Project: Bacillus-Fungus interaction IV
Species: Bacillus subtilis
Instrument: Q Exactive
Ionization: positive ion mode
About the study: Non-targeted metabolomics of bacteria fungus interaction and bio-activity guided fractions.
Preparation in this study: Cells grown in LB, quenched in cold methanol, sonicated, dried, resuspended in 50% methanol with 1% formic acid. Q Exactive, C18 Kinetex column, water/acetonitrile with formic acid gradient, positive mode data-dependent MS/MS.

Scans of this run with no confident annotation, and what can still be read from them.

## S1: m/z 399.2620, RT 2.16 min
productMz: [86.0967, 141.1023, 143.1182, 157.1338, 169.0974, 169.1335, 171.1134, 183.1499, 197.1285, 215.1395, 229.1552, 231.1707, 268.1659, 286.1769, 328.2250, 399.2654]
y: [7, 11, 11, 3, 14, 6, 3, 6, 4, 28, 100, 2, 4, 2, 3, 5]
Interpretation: Tentatively CCC(C)C(NC(=O)C1CCCN1C(=O)C(NC(=O)C(C)N)C(C)C)C(=O)O or a related isomer (C19H34N4O5, [M+H]+). Estimated probability 0.51.
Peaks: 86.0967: C5H12N+; 141.1023: C7H13N2O+; 143.1182: C7H15N2O+; 169.0974: C8H13N2O2+; 169.1335: C9H17N2O+; 183.1499: C10H19N2O+; 197.1285: C10H17N2O2+; 215.1395: C10H19N2O3+; 229.1552: C11H21N2O3+; 399.2654: precursor
Possible structures for C19H34N4O5 [M+H]+ (probability): CCC(C)C(NC(=O)C1CCCN1C(=O)C(NC(=O)C(C)N)C(C)C)C(=O)O, p=0.17; other, p=0.83

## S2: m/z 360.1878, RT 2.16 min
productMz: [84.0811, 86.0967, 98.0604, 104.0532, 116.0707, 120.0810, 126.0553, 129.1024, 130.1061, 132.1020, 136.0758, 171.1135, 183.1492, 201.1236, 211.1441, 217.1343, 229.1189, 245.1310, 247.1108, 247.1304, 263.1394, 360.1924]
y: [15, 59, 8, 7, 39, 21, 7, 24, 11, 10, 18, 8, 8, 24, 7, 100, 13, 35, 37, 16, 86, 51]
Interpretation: Small ions: 126.0553 C6H8NO2+, 120.0810 C8H10N+, 116.0707 C5H10NO2+, 98.0604 C5H8NO+, 86.0967 C5H12N+, 84.0811 C5H10N+.

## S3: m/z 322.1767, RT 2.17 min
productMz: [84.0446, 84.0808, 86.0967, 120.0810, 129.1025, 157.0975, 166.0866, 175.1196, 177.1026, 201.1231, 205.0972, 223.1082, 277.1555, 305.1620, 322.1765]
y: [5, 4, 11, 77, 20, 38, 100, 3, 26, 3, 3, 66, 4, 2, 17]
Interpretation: Likely Val-Gly-Phe, CC(C)C(N)C(=O)NCC(=O)NC(Cc1ccccc1)C(=O)O or a close isomer (C16H23N3O4, [M+H]+). Estimated probability 0.74.
Peaks: 84.0446: C4H6NO+; 86.0967: C5H12N+; 120.0810: C8H10N+; 129.1025: C6H13N2O+; 157.0975: C7H13N2O2+; 166.0866: C9H12NO2+; 177.1026: C10H13N2O+; 223.1082: C11H15N2O3+ (loss of C5H9NO); 322.1765: precursor
Possible structures for C16H23N3O4 [M+H]+ (probability): Val-Gly-Phe, CC(C)C(N)C(=O)NCC(=O)NC(Cc1ccccc1)C(=O)O, p=0.74; other, p=0.26

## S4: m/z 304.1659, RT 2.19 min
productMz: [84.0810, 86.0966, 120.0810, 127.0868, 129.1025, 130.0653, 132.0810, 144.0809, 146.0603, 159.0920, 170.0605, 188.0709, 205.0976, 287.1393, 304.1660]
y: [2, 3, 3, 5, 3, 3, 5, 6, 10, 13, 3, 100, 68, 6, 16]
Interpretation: Tentatively Val-trp, CC(C)C(N)C(=O)NC(Cc1c[nH]c2ccccc12)C(=O)O or a related isomer (C16H21N3O3, [M+H]+). Estimated probability 0.63.
Peaks: 127.0868: C6H11N2O+; 132.0810: C9H10N+; 144.0809: C10H10N+; 146.0603: C9H8NO+; 159.0920: C10H11N2+; 188.0709: C11H10NO2+; 205.0976: C11H13N2O2+ (loss of C5H9NO); 287.1393: C16H19N2O3+ (loss of NH3); 304.1660: precursor
Possible structures for C16H21N3O3 [M+H]+ (probability): Val-trp, CC(C)C(N)C(=O)NC(Cc1c[nH]c2ccccc12)C(=O)O, p=0.63; 2-(2-aminopentanoylamino)-3-(1H-indol-3-yl)propanoic acid, CCCC(N)C(=O)NC(Cc1c[nH]c2ccccc12)C(=O)O, p=0.05; NCCCCC(=O)NC(Cc1c[nH]c2ccccc12)C(=O)O (in silico), p=0.03; other, p=0.29

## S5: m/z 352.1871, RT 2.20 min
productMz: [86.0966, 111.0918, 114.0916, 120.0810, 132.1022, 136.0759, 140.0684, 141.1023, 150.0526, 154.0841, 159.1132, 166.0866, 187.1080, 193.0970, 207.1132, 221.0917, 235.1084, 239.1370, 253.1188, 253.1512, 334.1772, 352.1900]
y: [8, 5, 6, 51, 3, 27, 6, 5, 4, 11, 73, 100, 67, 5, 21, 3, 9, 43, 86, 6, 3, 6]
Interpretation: Tentatively Val-Ser-Phe, CC(C)C(N)C(=O)NC(CO)C(=O)NC(Cc1ccccc1)C(=O)O or a related isomer (C17H25N3O5, [M+H]+). Estimated probability 0.64.
Peaks: 86.0966: C5H12N+; 111.0918: C6H11N2+; 114.0916: C6H12NO+; 120.0810: C8H10N+; 136.0759: C8H10NO+; 141.1023: C7H13N2O+; 159.1132: C7H15N2O2+; 166.0866: C9H12NO2+; 187.1080: C8H15N2O3+; 193.0970: C10H13N2O2+; 207.1132: C11H15N2O2+; 235.1084: C12H15N2O3+; 253.1188: C12H17N2O4+ (loss of C5H9NO); 352.1900: precursor
Possible structures for C17H25N3O5 [M+H]+ (probability): Val-Ser-Phe, CC(C)C(N)C(=O)NC(CO)C(=O)NC(Cc1ccccc1)C(=O)O, p=0.64; Ser-Val-Phe, CC(C)C(NC(=O)C(N)CO)C(=O)NC(Cc1ccccc1)C(=O)O, p=0.03; other, p=0.33

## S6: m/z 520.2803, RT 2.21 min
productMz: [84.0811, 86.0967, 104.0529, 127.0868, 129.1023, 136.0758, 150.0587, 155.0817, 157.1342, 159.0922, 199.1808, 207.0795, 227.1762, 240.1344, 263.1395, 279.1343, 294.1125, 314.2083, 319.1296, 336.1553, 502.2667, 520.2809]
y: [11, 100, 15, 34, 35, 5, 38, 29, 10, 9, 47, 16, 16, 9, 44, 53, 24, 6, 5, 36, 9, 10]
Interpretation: Best ion formula, uncertain: C22H40N5O9+. The selected precursor is its M+2 isotope peak. Estimated probability 0.62.

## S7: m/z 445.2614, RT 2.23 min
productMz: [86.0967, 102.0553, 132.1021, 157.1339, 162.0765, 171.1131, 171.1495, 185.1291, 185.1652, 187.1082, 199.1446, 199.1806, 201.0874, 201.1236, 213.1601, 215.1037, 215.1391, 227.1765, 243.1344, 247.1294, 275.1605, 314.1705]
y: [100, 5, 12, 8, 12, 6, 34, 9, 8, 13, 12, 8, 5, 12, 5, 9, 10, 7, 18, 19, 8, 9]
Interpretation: Small ions: 157.1339 C8H17N2O+, 102.0553 C4H8NO2+, 86.0967 C5H12N+.

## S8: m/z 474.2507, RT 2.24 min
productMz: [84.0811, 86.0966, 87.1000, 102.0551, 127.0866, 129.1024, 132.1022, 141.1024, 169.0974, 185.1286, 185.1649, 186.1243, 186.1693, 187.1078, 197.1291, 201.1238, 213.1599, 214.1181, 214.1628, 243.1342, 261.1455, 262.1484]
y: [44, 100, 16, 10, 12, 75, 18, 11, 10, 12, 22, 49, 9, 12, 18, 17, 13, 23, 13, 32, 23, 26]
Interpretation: Small ions: 132.1022 C6H14NO2+, 102.0551 C4H8NO2+, 86.0966 C5H12N+, 84.0811 C5H10N+.

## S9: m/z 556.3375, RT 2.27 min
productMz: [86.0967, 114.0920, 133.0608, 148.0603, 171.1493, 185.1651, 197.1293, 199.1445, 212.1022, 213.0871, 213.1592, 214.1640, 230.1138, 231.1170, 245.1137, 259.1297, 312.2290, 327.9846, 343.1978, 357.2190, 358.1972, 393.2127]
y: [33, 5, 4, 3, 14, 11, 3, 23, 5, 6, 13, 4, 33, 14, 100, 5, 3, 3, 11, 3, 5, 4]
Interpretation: Ion C26H46N5O8+, likely [M+H]+ of C26H45N5O8; structure open. Estimated probability 0.75.
Peaks: 86.0967: C5H12N+; 114.0920: C6H12NO+; 133.0608: C4H9N2O3+; 171.1493: C9H19N2O+; 185.1651: C10H21N2O+; 199.1445: C10H19N2O2+; 212.1022: C9H14N3O3+; 213.0871: C9H13N2O4+; 213.1592: C11H21N2O2+; 230.1138: C9H16N3O4+; 245.1137: C10H17N2O5+; 259.1297: C11H19N2O5+; 343.1978: C15H27N4O5+; 358.1972: C16H28N3O6+; 393.2127: C19H29N4O5+

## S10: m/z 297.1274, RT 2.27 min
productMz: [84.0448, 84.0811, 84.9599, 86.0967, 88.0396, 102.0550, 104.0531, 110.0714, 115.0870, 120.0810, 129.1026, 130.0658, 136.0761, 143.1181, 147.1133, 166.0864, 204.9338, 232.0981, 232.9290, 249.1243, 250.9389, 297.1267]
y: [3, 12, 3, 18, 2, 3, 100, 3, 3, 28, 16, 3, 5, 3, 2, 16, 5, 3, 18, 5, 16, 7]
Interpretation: Tentatively H-Met-Phe-OH, CSCCC(N)C(=O)NC(Cc1ccccc1)C(=O)O or a related isomer (C14H20N2O3S, [M+H]+). Estimated probability 0.66.
Peaks: 84.0811: C5H10N+; 86.0967: C5H12N+; 104.0531: C4H10NS+; 120.0810: C8H10N+; 129.1026: C6H13N2O+; 136.0761: C8H10NO+; 166.0864: C9H12NO2+; 249.1243: C13H17N2O3+ (loss of CH4S); 297.1267: precursor
Possible structures for C14H20N2O3S [M+H]+ (probability): H-Met-Phe-OH, CSCCC(N)C(=O)NC(Cc1ccccc1)C(=O)O, p=0.66; other, p=0.34

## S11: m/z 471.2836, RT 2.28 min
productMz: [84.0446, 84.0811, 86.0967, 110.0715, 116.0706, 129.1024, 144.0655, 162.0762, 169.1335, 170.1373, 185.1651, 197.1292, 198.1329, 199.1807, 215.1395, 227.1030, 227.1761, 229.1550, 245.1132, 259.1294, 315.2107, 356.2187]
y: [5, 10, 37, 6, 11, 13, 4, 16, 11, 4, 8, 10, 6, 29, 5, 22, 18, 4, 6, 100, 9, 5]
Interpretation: Best ion formula, uncertain: C22H39N4O7+. Estimated probability 0.58.
Peaks: 84.0446: C4H6NO+; 84.0811: C5H10N+; 86.0967: C5H12N+; 110.0715: C5H8N3+; 116.0706: C5H10NO2+; 129.1024: C6H13N2O+; 162.0762: C6H12NO4+; 169.1335: C9H17N2O+; 185.1651: C10H21N2O+; 197.1292: C10H17N2O2+; 199.1807: C11H23N2O+; 215.1395: C10H19N2O3+; 227.1030: C10H15N2O4+; 227.1761: C12H23N2O2+; 229.1550: C11H21N2O3+; 245.1132: C10H17N2O5+; 259.1294: C11H19N2O5+; 356.2187: C17H30N3O5+

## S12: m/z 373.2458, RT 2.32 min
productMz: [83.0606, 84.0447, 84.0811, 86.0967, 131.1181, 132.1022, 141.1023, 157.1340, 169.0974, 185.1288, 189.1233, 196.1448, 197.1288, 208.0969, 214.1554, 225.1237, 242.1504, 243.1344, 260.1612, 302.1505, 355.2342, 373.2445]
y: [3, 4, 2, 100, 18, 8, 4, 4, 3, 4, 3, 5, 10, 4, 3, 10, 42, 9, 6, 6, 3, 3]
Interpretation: Tentatively Gln-Leu-Ile, CCC(C)C(NC(=O)C(CC(C)C)NC(=O)C(N)CCC(N)=O)C(=O)O or a related isomer (C17H32N4O5, [M+H]+). Likely class: Carboxylic acids and derivatives. Estimated probability 0.51.
Peaks: 84.0447: C4H6NO+; 86.0967: C5H12N+; 131.1181: C6H15N2O+; 132.1022: C6H14NO2+; 141.1023: C7H13N2O+; 196.1448: C10H18N3O+; 197.1288: C10H17N2O2+; 225.1237: C11H17N2O3+; 242.1504: C11H20N3O3+; 243.1344: C11H19N2O4+; 260.1612: C11H22N3O4+; 373.2445: precursor

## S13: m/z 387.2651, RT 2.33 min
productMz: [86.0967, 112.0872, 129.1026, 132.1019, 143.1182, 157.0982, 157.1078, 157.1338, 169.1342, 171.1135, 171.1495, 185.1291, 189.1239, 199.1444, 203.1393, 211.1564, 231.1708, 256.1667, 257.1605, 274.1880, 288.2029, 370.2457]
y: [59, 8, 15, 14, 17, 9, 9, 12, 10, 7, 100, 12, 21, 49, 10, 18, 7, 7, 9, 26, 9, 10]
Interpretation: Small ions: 169.1342 C9H17N2O+, 157.1078 C6H13N4O+, 143.1182 C7H15N2O+, 129.1026 C6H13N2O+, 86.0967 C5H12N+. Formula candidates: C23H35N2O3+ 0.50.

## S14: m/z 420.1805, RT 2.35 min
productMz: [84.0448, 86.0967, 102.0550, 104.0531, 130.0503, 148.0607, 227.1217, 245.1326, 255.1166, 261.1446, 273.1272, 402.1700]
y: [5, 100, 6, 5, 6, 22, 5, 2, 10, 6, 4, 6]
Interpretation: Ion C17H30N3O7S+, likely [M+H]+ of C17H29N3O7S; structure open. Estimated probability 0.80.
Peaks: 84.0448: C4H6NO+; 86.0967: C5H12N+; 102.0550: C4H8NO2+; 104.0531: C4H10NS+; 130.0503: C5H8NO3+; 148.0607: C5H10NO4+; 227.1217: C11H19N2OS+; 255.1166: C12H19N2O2S+; 261.1446: C11H21N2O5+; 273.1272: C12H21N2O3S+; 402.1700: C17H28N3O6S+ (loss of H2O)
Possible structures for C17H29N3O7S [M+H]+ (probability): CSCCC(NC=O)C(=O)NC(CC(C)C)C(=O)NC(CCC(=O)O)C(=O)O, p=0.49; other, p=0.51

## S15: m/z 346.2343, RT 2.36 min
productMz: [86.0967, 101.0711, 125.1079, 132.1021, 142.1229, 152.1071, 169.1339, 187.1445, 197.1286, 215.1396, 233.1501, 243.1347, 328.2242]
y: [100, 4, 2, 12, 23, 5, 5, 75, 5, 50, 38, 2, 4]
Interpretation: Tentatively Thr-Leu-Ile, CCC(C)C(NC(=O)C(CC(C)C)NC(=O)C(N)C(C)O)C(=O)O or a related isomer (C16H31N3O5, [M+H]+). Estimated probability 0.52.
Peaks: 86.0967: C5H12N+; 101.0711: C4H9N2O+; 132.1021: C6H14NO2+; 142.1229: C8H16NO+; 152.1071: C9H14NO+; 169.1339: C9H17N2O+; 187.1445: C9H19N2O2+; 197.1286: C10H17N2O2+; 215.1396: C10H19N2O3+; 233.1501: C10H21N2O4+
Possible structures for C16H31N3O5 [M+H]+ (probability): Thr-Ile-Ile, CCC(C)C(NC(=O)C(NC(=O)C(N)C(C)O)C(C)CC)C(=O)O, p=0.13; Thr-Ile-Leu, CCC(C)C(NC(=O)C(N)C(C)O)C(=O)NC(CC(C)C)C(=O)O, p=0.07; Thr-Leu-Ile, CCC(C)C(NC(=O)C(CC(C)C)NC(=O)C(N)C(C)O)C(=O)O, p=0.05; other, p=0.75

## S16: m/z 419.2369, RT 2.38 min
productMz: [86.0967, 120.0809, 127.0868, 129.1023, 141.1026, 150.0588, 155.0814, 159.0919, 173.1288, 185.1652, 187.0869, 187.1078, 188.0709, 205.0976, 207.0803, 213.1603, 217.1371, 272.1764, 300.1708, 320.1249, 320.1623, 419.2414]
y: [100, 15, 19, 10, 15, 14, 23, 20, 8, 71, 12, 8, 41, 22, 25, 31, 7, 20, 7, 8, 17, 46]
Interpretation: Formula candidates: C23H35N2O3S+ 0.64. The first would be C23H34N2O3S as [M+H]+. Under C23H35N2O3S+: peaks explained: 217.1371 C10H21N2OS+, 213.1603 C11H21N2O2+, 205.0976 C11H13N2O2+, 188.0709 C11H10NO2+, 187.1078 C8H15N2O3+, 187.0869 C11H11N2O+, 185.1652 C10H21N2O+, 173.1288 C8H17N2O2+, 159.0919 C10H11N2+, 155.0814 C7H11N2O2+, 150.0588 C5H12NO2S+, 141.1026 C7H13N2O+, 129.1023 C6H13N2O+, 127.0868 C6H11N2O+, 120.0809 C8H10N+, 86.0967 C5H12N+.

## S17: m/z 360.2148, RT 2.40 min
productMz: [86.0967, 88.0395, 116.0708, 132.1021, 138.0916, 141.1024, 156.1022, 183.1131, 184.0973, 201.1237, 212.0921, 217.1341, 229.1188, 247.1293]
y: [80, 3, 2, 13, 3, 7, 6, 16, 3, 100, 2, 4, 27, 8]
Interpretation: Tentatively Leu-Asp-Ile, CCC(C)C(NC(=O)C(CC(=O)O)NC(=O)C(N)CC(C)C)C(=O)O or a related isomer (C16H29N3O6, [M+H]+). Estimated probability 0.51.
Peaks: 86.0967: C5H12N+; 132.1021: C6H14NO2+; 141.1024: C7H13N2O+; 156.1022: C8H14NO2+; 183.1131: C9H15N2O2+; 201.1237: C9H17N2O3+; 229.1188: C10H17N2O4+; 247.1293: C10H19N2O5+
Possible structures for C16H29N3O6 [M+H]+ (probability): Ile-Asp-Ile, CCC(C)C(N)C(=O)NC(CC(=O)O)C(=O)NC(C(=O)O)C(C)CC, p=0.13; Leu-Asp-Ile, CCC(C)C(NC(=O)C(CC(=O)O)NC(=O)C(N)CC(C)C)C(=O)O, p=0.08; Ile-Asp-Leu, CCC(C)C(N)C(=O)NC(CC(=O)O)C(=O)NC(CC(C)C)C(=O)O, p=0.06; Leu-Asp-Leu, CC(C)CC(N)C(=O)NC(CC(=O)O)C(=O)NC(CC(C)C)C(=O)O, p=0.06; other, p=0.67

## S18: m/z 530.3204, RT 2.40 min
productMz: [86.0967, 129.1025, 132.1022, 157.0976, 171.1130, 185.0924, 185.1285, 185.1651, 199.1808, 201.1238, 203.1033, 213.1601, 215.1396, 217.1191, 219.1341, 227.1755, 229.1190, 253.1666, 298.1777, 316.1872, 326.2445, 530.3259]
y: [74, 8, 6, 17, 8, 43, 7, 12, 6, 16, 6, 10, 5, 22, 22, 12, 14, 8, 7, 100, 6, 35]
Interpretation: Tentatively CCC(C)C(N)C(=O)NC(C(=O)N1CCCC1C(=O)NC(CO)C(=O)NC(CC(C)C)C(=O)O)C(C)O or a related isomer (C24H43N5O8, [M+H]+). Likely class: Polypeptides. Estimated probability 0.51.
Peaks: 86.0967: C5H12N+; 129.1025: C6H13N2O+; 132.1022: C6H14NO2+; 157.0976: C7H13N2O2+; 171.1130: C8H15N2O2+; 185.0924: C8H13N2O3+; 185.1285: C9H17N2O2+; 185.1651: C10H21N2O+; 199.1808: C11H23N2O+; 201.1238: C9H17N2O3+; 203.1033: C8H15N2O4+; 213.1601: C11H21N2O2+; 215.1396: C10H19N2O3+; 217.1191: C9H17N2O4+; 219.1341: C9H19N2O4+; 227.1755: C12H23N2O2+; 229.1190: C10H17N2O4+; 253.1666: C12H21N4O2+; 298.1777: C14H24N3O4+; 316.1872: C14H26N3O5+; 326.2445: C17H32N3O3+

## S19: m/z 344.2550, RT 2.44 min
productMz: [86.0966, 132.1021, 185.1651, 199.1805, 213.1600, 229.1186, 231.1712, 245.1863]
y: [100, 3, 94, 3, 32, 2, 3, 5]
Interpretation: Tentatively Val-Leu-Ile, CCC(C)C(NC(=O)C(CC(C)C)NC(=O)C(N)C(C)C)C(=O)O or a related isomer (C17H33N3O4, [M+H]+). Likely class: Polypeptides. Estimated probability 0.51.
Peaks: 86.0966: C5H12N+; 185.1651: C10H21N2O+; 213.1600: C11H21N2O2+; 245.1863: C12H25N2O3+ (loss of C5H9NO)

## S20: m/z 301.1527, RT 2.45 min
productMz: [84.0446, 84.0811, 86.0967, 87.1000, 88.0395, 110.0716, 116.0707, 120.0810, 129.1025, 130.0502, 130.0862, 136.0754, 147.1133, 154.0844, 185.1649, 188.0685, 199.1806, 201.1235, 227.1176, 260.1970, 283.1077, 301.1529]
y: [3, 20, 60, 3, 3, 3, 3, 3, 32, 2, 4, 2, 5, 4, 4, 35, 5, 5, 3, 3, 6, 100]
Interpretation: Ion C15H22N2NaO3+, likely [M+Na]+ of C15H22N2O3; structure open. Estimated probability 0.76.
Peaks: 84.0446: C4H6NO+; 84.0811: C5H10N+; 86.0967: C5H12N+; 88.0395: C3H6NO2+; 116.0707: C5H10NO2+; 120.0810: C8H10N+; 129.1025: C6H13N2O+; 130.0862: C6H12NO2+; 147.1133: C6H15N2O2+; 154.0844: C6H13NNaO2+; 188.0685: C9H11NNaO2+; 201.1235: C9H17N2O3+; 227.1176: C14H15N2O+ (loss of CH7NaO2); 301.1529: precursor

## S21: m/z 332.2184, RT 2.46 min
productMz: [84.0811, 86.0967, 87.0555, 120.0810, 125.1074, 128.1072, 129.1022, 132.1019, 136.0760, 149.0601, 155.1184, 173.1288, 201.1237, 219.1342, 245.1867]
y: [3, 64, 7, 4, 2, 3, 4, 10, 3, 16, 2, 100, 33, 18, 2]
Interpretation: Tentatively Leu-Ser-Ile, CCC(C)C(NC(=O)C(CO)NC(=O)C(N)CC(C)C)C(=O)O or a related isomer (C15H29N3O5, [M+H]+). Estimated probability 0.51.
Peaks: 86.0967: C5H12N+; 87.0555: C3H7N2O+; 132.1019: C6H14NO2+; 149.0601: C9H9O2+; 173.1288: C8H17N2O2+; 201.1237: C9H17N2O3+; 219.1342: C9H19N2O4+
Possible structures for C15H29N3O5 [M+H]+ (probability): Ile-Ser-Ile, CCC(C)C(N)C(=O)NC(CO)C(=O)NC(C(=O)O)C(C)CC, p=0.11; Leu-Ser-Leu, CC(C)CC(N)C(=O)NC(CO)C(=O)NC(CC(C)C)C(=O)O, p=0.06; Ile-Ser-Leu, CCC(C)C(N)C(=O)NC(CO)C(=O)NC(CC(C)C)C(=O)O, p=0.04; Leu-Ser-Ile, CCC(C)C(NC(=O)C(CO)NC(=O)C(N)CC(C)C)C(=O)O, p=0.04; other, p=0.75

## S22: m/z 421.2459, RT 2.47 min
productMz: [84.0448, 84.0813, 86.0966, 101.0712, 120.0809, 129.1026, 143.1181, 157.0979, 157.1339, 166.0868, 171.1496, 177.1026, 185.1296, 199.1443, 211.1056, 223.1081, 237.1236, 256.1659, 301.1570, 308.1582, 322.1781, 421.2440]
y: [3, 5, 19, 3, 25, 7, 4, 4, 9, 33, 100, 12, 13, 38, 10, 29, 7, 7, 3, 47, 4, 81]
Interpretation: Ion C21H33N4O5+, likely [M+H]+ of C21H32N4O5; structure open. Estimated probability 0.90.
Peaks: 84.0813: C5H10N+; 86.0966: C5H12N+; 120.0809: C8H10N+; 129.1026: C6H13N2O+; 157.0979: C7H13N2O2+; 157.1339: C8H17N2O+; 166.0868: C9H12NO2+; 171.1496: C9H19N2O+; 177.1026: C10H13N2O+; 185.1296: C9H17N2O2+; 199.1443: C10H19N2O2+; 223.1081: C11H15N2O3+; 237.1236: C12H17N2O3+; 256.1659: C12H22N3O3+; 421.2440: precursor
Possible structures for C21H32N4O5 [M+H]+ (probability): CC(C)C(N)C(=O)NC(C(=O)NCC(=O)NC(Cc1ccccc1)C(=O)O)C(C)C (in silico), p=0.12; other, p=0.88
